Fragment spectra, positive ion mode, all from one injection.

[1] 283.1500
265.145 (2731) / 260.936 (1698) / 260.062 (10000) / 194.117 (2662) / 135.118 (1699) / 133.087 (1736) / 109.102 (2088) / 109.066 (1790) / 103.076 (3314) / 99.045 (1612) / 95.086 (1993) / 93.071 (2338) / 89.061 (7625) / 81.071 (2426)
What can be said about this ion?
Low-mass fragments fit 103.076 C5H11O2+, 93.071 C7H9+, 81.071 C6H9+. tR 129 s.

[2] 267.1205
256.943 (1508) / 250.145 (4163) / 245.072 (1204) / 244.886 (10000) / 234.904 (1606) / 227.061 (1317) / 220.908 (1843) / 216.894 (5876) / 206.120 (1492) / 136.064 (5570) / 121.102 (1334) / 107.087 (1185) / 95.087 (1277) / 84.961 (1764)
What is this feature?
Low-mass fragments fit 95.087 C7H11+. tR 114 s.

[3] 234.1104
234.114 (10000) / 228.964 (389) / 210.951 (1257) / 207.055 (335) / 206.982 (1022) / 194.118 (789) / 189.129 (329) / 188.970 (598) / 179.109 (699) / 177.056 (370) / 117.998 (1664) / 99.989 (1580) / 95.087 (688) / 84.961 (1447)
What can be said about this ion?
Unknown. tR 134 s.

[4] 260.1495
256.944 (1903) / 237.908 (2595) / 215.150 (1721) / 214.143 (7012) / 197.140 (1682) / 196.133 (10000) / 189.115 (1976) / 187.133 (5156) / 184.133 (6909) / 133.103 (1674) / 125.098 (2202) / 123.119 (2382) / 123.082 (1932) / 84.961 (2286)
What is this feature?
Ion formula probably C12H22NO5+. A better scan would help confirm this. tR 112 s.

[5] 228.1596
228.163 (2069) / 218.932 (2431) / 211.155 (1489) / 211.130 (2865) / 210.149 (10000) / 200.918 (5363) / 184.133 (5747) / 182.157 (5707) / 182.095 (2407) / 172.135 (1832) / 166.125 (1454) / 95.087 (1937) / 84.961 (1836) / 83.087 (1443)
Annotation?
Ion C12H22NO3+, likely [M+H]+ of C12H21NO3; structure open. tR 115 s.

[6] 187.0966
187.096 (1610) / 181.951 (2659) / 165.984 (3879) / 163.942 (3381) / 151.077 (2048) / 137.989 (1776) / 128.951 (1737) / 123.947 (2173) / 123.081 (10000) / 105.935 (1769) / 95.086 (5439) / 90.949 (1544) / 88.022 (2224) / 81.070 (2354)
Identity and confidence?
Ion C9H15O4+, likely [M+H]+ of C9H14O4; structure open. tR 123 s.

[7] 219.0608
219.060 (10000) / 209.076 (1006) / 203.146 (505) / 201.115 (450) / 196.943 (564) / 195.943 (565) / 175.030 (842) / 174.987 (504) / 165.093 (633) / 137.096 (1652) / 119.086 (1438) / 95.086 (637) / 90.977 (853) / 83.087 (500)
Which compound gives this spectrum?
No annotation. tR 137 s.

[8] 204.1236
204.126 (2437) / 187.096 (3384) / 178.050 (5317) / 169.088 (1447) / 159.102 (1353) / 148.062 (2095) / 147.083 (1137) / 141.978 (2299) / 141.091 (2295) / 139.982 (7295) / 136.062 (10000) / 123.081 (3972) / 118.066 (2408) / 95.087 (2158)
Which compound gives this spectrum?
Ion formula probably C9H18NO4+. A better scan would help confirm this. tR 122 s.

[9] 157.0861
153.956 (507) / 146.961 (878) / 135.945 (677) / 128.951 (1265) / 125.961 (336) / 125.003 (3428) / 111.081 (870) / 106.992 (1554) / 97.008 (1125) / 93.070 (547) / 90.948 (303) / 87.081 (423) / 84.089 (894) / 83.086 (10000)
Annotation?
Ion C8H13O3+, likely [M+H]+ of C8H12O3; structure open. tR 136 s.

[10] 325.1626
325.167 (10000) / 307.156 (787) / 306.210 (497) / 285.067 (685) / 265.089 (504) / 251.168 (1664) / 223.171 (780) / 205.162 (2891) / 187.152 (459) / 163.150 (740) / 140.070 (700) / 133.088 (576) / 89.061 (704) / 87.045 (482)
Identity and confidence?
Low-mass fragments fit 87.045 C4H7O2+. tR 131 s.

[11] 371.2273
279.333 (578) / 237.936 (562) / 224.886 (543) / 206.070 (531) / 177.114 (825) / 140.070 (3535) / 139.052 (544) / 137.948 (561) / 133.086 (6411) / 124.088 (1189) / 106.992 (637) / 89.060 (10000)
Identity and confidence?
Ion formula probably C16H35O9+. This ion alone may not settle the call. tR 118 s.

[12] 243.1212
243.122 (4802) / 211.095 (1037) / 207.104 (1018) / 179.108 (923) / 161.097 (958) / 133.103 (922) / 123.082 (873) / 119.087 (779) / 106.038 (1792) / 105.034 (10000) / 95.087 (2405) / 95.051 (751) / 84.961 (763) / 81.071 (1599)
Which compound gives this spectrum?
Tentative formulas, best first: C12H19O5+ 0.55. Top candidate: [M+H]+ of C12H18O5. Assuming C12H19O5+: peaks explained: 211.095 C11H15O4+, 161.097 C11H13O+, 105.034 C7H5O+, 81.071 C6H9+. Neutral losses: CH4O to 211.095. tR 130 s.

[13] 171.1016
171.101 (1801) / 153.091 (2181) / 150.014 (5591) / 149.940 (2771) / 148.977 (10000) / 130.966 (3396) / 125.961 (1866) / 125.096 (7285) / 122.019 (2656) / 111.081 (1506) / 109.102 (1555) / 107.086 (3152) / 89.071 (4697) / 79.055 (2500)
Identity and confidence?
Main product ions: 125.096 C8H13O+, 107.086 C8H11+, 79.055 C6H7+. Ion C9H15O3+, likely [M+H]+ of C9H14O3; structure open. Much of the strong signal is not assigned to this ion. tR 122 s.

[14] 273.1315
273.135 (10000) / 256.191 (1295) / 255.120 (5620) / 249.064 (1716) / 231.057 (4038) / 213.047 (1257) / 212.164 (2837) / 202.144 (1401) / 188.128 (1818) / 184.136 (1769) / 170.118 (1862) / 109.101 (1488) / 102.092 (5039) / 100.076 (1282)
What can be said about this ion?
Low-mass fragments fit 109.101 C8H13+, 100.076 C5H10NO+. tR 138 s.

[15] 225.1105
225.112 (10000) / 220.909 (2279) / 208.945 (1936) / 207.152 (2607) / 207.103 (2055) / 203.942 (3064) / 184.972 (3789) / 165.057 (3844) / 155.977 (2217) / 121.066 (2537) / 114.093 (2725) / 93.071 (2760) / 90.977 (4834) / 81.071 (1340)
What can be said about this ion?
Unknown. tR 115 s.

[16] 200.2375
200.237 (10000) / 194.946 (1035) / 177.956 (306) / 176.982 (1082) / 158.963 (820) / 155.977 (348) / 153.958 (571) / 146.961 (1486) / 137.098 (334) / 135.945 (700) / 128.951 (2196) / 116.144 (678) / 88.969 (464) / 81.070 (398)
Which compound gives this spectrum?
Likely inorganic or metal-containing ion. tR 129 s.

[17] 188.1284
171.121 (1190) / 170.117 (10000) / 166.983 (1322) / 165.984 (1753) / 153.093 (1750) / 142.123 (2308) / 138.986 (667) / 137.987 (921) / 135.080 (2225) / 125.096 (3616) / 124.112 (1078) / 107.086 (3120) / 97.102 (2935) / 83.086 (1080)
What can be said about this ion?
Fragment formulas: 170.117 C9H16NO2+, 125.096 C8H13O+, 107.086 C8H11+. Tentatively 9-amino-9-oxononanoic acid, NC(=O)CCCCCCCC(=O)O (C9H17NO3, [M+H]+). Class: Fatty Acyls. tR 128 s.
Ranked candidates for C9H17NO3 [M+H]+: 9-amino-9-oxononanoic acid, NC(=O)CCCCCCCC(=O)O: 0.50 | 8-amino-7-oxononanoic acid, CC(N)C(=O)CCCCCC(=O)O: 0.07 | 8-amino-2-methyl-8-oxooctanoic acid, CC(CCCCCC(N)=O)C(=O)O: 0.05 | none of these: 0.38

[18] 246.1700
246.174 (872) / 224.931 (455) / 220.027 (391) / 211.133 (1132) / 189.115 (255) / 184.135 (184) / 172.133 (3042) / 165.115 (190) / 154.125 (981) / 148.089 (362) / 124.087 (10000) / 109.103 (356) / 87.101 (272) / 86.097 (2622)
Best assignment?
Composition C12H24NO4+; not identified further. A better scan would help confirm this. tR 112 s.

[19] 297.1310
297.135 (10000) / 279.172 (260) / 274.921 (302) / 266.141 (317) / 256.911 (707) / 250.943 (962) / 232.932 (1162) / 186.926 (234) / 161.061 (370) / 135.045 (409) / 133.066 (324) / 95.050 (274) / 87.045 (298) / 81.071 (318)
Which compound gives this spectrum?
Low-mass fragments fit 95.050 C6H7O+, 87.045 C4H7O2+, 81.071 C6H9+. tR 128 s.

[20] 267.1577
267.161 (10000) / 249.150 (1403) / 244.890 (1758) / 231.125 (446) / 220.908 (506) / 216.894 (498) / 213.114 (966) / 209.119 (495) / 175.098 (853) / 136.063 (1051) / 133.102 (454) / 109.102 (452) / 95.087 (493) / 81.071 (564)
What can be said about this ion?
Low-mass fragments fit 95.087 C7H11+. tR 134 s.

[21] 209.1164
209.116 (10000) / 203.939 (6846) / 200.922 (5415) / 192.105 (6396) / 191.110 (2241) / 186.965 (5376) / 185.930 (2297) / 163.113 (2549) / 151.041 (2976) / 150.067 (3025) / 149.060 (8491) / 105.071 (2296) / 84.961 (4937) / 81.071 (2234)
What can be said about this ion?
Composition C10H18NaO3+; not identified further. Much of the strong signal is not assigned to this ion. tR 135 s.

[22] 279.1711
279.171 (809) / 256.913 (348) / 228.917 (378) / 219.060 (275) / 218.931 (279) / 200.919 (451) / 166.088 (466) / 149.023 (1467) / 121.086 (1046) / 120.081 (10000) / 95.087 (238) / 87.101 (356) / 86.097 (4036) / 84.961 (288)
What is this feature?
[M+H]+ of C15H22N2O3; a weak lead is H-Leu-Phe-OH, CC(C)CC(N)C(=O)NC(Cc1ccccc1)C(=O)O or something close to it. Class: Carboxylic acids and derivatives. tR 134 s.
Ranked candidates for C15H22N2O3 [M+H]+: H-Leu-Phe-OH, CC(C)CC(N)C(=O)NC(Cc1ccccc1)C(=O)O: 0.50 | H-Ile-Phe, CCC(C)C(N)C(=O)NC(Cc1ccccc1)C(=O)O: 0.06 | none of these: 0.44

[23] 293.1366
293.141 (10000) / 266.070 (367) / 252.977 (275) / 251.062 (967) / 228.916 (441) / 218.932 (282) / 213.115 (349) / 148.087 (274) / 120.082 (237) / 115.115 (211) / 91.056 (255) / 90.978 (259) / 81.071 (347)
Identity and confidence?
Low-mass fragments fit 120.082 C8H10N+, 81.071 C6H9+. tR 130 s.

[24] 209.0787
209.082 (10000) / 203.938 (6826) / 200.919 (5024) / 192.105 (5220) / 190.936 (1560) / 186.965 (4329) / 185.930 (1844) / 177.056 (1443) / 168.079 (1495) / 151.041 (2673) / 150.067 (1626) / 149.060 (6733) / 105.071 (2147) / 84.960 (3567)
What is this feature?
No annotation. tR 119 s.

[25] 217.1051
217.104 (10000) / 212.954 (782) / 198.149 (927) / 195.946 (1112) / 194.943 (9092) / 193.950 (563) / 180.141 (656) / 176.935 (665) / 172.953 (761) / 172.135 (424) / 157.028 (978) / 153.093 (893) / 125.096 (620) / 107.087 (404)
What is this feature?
Likely inorganic or metal-containing ion. tR 130 s.

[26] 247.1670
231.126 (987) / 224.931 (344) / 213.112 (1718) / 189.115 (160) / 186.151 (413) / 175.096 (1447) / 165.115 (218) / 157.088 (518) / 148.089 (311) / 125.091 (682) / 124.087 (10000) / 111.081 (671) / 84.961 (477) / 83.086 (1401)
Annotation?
Ion formula probably C12H19N6+. The call may need more than this one scan. tR 133 s.

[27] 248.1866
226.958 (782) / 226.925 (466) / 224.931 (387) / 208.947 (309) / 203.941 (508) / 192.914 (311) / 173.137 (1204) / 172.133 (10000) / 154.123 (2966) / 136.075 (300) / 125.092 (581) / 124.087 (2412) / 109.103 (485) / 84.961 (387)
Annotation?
Ion formula probably C12H26NO4+. This ion alone may not settle the call. tR 118 s.

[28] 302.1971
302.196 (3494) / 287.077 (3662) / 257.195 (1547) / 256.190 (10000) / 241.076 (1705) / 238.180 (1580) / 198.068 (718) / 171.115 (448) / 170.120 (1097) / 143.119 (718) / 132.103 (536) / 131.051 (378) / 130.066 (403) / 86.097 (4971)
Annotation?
Ion C15H28NO5+, likely [M+H]+ of C15H27NO5; structure open. A better scan would help confirm this. tR 130 s.
Ranked candidates for C15H27NO5 [M+H]+: CC(C)C(NC(=O)CCCCCCCCC(=O)O)C(=O)O (in silico): 0.11 | O=C(O)CCCCCCCCCC(=O)NCCCC(=O)O (in silico): 0.03 | none of these: 0.86

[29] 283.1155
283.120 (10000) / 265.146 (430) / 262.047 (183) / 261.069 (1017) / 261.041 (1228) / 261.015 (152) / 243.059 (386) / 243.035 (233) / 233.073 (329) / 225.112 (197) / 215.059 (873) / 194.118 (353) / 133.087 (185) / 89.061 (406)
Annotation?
Not annotated. tR 123 s.

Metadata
Study organism: Homo sapiens
Instrument: Q Exactive
Preparation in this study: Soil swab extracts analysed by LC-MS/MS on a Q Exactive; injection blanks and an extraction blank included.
This injection: setting: pine forest; health: post rupture; material: soil beneath corpse left hip; treatment: corpse decomposition; time: 14 days since placement
Title: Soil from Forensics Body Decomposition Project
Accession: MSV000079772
